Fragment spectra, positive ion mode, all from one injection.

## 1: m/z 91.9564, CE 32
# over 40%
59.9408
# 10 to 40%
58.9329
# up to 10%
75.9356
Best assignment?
Reads as inorganic or metal-containing ion. Confidence 0.80. The spectrum may be mixed. Eluted at 1166 s.

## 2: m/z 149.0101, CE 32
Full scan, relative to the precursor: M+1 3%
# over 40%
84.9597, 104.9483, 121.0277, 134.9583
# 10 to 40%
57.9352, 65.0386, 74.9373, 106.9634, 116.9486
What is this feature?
Reads as inorganic or metal-containing ion. Confidence 0.80. Eluted at 1166 s.

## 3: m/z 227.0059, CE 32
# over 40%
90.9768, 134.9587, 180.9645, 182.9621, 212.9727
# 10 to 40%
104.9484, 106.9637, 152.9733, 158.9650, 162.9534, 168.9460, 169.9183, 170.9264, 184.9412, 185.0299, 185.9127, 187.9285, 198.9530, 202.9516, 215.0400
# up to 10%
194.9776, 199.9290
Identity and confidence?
Reads as inorganic or metal-containing ion. Confidence 0.80. The spectrum may be mixed. Eluted at 1166 s.

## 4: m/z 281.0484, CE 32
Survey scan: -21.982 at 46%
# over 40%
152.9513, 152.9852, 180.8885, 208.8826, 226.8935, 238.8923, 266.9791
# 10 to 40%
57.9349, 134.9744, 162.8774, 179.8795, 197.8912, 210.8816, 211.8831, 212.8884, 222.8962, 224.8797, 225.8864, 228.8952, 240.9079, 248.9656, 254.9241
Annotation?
Reads as inorganic or metal-containing ion. Confidence 0.80. Eluted at 1167 s.

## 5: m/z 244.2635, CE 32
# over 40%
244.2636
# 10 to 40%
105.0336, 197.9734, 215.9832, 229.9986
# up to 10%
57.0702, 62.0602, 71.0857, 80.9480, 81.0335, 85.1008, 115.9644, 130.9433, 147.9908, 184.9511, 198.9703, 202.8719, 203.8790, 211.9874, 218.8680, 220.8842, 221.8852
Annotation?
Ion C15H34NO+, likely [M+H]+ of C15H33NO; structure open. The spectrum may be mixed. Eluted at 1167 s.

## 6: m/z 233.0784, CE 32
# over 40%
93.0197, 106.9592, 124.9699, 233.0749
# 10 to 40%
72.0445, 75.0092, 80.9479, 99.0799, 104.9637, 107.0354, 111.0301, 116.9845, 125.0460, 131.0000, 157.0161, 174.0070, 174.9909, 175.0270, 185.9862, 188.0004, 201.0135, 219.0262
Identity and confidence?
Fragments with one fitting formula: 107.0354 C4H3N4+, 72.0445 C3H6NO+. Formula: undetermined. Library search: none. The spectrum may be mixed. Eluted at 1167 s.

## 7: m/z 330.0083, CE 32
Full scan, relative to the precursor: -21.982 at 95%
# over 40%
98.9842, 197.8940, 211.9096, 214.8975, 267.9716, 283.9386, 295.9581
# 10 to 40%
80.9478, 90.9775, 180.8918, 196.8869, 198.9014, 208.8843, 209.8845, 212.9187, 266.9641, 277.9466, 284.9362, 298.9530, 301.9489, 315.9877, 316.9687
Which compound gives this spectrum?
Reads as inorganic or metal-containing ion. Confidence 0.80. Eluted at 1167 s.

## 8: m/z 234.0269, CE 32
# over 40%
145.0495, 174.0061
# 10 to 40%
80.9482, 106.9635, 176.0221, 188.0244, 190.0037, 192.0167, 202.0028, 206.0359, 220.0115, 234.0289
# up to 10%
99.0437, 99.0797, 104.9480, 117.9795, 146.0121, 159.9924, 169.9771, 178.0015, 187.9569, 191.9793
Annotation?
Precursor loses C2H4O2 to 174.0061. Fragments with one fitting formula: 145.0495 C6H9O4+, 99.0437 C5H7O2+. Ranked ion formulas (unconfirmed): C6H9N3O5P+, score 0.09. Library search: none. The spectrum may be mixed. Eluted at 1167 s.

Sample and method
Acquired on: Thermo Q Exactive HF-X Orbitrap
Run type: pooled QC
Sample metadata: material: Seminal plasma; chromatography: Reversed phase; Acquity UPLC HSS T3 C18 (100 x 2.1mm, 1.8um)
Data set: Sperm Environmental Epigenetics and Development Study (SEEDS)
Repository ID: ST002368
